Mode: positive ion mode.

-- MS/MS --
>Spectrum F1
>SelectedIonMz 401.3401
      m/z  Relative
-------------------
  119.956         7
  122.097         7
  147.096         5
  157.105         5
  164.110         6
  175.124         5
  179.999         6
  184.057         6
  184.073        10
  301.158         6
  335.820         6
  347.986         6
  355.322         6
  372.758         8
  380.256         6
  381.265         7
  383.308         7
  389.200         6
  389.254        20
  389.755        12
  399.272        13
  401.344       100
By mass alone: 122.097 C8H12N+. Observed at 11.3 min.

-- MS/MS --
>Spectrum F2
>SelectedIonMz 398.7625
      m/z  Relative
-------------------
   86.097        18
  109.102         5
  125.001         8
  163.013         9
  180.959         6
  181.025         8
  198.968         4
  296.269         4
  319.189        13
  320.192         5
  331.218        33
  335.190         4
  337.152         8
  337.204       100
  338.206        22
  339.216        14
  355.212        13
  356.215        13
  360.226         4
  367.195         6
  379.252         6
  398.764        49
By mass alone: 109.102 C8H13+, 86.097 C5H12N+. Observed at 13.3 min.

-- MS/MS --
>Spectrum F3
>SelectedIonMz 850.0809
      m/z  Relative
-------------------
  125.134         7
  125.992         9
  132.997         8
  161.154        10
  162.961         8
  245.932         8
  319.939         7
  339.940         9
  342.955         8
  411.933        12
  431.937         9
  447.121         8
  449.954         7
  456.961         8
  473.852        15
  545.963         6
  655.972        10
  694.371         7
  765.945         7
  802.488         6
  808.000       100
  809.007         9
By mass alone: 161.154 C9H21O2+, 125.134 C9H17+. Observed at 15.0 min.

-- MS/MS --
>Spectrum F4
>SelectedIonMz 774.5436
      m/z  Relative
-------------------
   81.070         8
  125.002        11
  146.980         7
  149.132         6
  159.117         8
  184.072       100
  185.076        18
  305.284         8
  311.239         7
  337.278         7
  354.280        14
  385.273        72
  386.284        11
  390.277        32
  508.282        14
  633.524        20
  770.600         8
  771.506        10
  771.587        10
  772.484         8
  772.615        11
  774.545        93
The ion is C45H77NO7P+. Likely class: Glycerophospholipids. Observed at 11.1 min.
Peaks: m/z 81.070 C6H9+; m/z 149.132 C11H17+; m/z 159.117 C12H15+; m/z 305.284 C21H37O+; m/z 311.239 C22H31O+; m/z 385.273 C18H42O6P+; m/z 390.277 C20H41NO4P+; m/z 508.282 C27H43NO6P+; m/z 774.545 precursor

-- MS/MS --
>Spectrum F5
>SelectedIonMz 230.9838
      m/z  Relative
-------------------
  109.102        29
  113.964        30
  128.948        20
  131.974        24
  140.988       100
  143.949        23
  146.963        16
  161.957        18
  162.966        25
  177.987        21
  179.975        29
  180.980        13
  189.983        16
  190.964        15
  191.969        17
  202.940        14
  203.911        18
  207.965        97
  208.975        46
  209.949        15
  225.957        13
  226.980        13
Reads as inorganic or metal-containing ion. Observed at 14.0 min.

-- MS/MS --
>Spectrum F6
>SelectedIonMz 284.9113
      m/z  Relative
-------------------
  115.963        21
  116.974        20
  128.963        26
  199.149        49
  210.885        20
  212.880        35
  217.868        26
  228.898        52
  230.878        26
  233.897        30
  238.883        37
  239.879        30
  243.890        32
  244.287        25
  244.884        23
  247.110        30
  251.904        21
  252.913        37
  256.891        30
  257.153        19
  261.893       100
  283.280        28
Reads as inorganic or metal-containing ion. Observed at 12.6 min.

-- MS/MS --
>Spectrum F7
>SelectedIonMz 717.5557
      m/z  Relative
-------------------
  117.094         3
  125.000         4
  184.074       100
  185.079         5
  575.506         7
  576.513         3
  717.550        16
Best ion formula, uncertain: C39H78N2O7P+. Observed at 11.7 min.
Peaks: m/z 184.074 C5H15NO4P+; m/z 717.550 precursor

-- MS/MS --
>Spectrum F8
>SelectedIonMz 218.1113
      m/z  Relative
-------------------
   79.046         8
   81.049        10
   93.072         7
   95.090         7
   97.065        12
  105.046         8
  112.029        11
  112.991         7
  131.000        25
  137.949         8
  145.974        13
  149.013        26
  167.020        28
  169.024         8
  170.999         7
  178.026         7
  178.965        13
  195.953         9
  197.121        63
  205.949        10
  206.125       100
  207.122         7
Unknown. Observed at 9.6 min.

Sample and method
Sample origin: Mus musculus
Instrument: maXis
Preparation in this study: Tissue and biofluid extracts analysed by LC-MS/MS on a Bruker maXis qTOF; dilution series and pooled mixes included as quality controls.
Treatment: poly I:C, Streptococcus
Material: placenta
Dataset: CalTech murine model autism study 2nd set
